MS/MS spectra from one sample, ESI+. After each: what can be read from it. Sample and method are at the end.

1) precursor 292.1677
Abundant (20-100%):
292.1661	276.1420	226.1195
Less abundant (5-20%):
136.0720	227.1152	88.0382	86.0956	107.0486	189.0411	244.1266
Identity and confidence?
Small ions: 88.0382 C3H6NO2+, 86.0956 C5H12N+. Often a marker: 86.0956 (leucine or isoleucine immonium); isomers are possible. No formula scored well. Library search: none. Observed at 60 s.

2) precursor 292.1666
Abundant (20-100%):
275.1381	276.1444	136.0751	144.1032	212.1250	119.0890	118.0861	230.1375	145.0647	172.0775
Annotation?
Small ions: 118.0861 C5H12NO2+. No formula scored well. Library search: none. Observed at 61 s.

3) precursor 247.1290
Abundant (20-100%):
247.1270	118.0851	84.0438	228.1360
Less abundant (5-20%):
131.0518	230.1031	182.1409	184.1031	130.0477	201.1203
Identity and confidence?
Likely formula C10H18N2O5 ([M+H]+, ion C10H19N2O5+). Observed at 63 s.

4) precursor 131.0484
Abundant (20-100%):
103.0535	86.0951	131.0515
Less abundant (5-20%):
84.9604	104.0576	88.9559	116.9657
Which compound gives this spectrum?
Mass differences fit CO to 103.0535. Small ions: 103.0535 C8H7+. No formula scored well. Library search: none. Observed at 66 s.

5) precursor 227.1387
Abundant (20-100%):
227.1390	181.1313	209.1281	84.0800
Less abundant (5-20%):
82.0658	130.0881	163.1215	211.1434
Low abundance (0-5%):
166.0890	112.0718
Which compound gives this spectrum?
Ion formula C11H19N2O3+; adduct and structure open. A better scan would help confirm this. Observed at 66 s.

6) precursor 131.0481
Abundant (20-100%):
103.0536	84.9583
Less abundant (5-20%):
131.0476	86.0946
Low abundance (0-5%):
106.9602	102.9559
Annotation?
Mass differences fit CO to 103.0536. Small ions: 103.0536 C8H7+. No formula scored well. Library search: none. Observed at 67 s.

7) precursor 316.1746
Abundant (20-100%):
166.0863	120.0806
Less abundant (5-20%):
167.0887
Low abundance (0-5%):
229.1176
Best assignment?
Ranked ion formulas (unconfirmed): C15H26NO6+, score 0.59. Assuming C15H26NO6+: main product ions: 166.0863 C9H12NO2+, 120.0806 C8H10N+. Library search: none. Observed at 68 s.

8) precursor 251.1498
Abundant (20-100%):
251.1491 [C12H19N4O2+ (precursor)]	195.1114 [C10H15N2O2+ loss of C2H4N2]
Less abundant (5-20%):
110.0703 [C5H8N3+]	194.1280 [C10H16N3O+ loss of C2H3NO]	240.0508	178.1301
Low abundance (0-5%):
234.1244 [C12H16N3O2+ loss of NH3]	222.0418	125.0811 [C5H9N4+]	182.0167
What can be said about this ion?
Tentative composition C12H19N4O2+. Another ion of the same compound would help confirm this. Observed at 68 s.

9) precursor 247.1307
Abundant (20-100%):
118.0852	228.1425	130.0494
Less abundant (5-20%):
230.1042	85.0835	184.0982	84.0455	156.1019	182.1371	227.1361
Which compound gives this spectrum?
Mass differences fit NH3 to 230.1042. Small ions: 156.1019 C8H14NO2+. No formula scored well. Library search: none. Observed at 69 s.

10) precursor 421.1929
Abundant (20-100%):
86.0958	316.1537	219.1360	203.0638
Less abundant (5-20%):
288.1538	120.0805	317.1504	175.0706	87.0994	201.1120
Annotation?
Small ions: 120.0805 C8H10N+, 86.0958 C5H12N+. Often a marker: 86.0958 (leucine or isoleucine immonium); isomers are possible. No formula scored well. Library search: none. Observed at 72 s.

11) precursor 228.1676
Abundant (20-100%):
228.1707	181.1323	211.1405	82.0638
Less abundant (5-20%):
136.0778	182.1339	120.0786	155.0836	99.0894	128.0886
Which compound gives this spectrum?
Mass differences fit NH3 to 211.1405. No formula scored well. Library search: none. Observed at 75 s.

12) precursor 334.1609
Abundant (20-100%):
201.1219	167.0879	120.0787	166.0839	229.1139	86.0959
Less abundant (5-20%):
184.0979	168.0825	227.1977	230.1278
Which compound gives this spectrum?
Small ions: 86.0959 C5H12N+. Often a marker: 86.0959 (leucine or isoleucine immonium); isomers are possible. No formula scored well. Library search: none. Observed at 76 s.

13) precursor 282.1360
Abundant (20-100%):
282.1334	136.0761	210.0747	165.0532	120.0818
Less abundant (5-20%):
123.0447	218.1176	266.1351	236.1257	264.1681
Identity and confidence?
Small ions: 136.0761 C8H10NO+. Often a marker: 136.0761 (tyrosine immonium); isomers are possible. No formula scored well. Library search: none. Observed at 76 s.

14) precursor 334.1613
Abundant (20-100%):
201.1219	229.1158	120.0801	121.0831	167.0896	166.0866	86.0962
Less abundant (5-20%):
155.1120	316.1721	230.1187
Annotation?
Small ions: 166.0866 C9H12NO2+, 120.0801 C8H10N+, 86.0962 C5H12N+. Often a marker: 120.0801 (phenylalanine immonium), 86.0962 (leucine or isoleucine immonium); isomers are possible. No formula scored well. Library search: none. Observed at 77 s.

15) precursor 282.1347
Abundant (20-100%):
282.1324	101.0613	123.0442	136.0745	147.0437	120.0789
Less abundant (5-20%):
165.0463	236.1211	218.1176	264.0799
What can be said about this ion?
Ion formula C14H20NO5+; adduct and structure open. A better scan would help confirm this. Observed at 78 s.

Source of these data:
Organism: Homo sapiens
Mass spectrometer: maXis
Study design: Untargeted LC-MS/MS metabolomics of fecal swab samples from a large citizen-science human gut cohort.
Material: feces
Extract: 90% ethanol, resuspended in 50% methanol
Clinical group: unhealthy (not otherwise specified)
Project: AmericanGut3K dataset
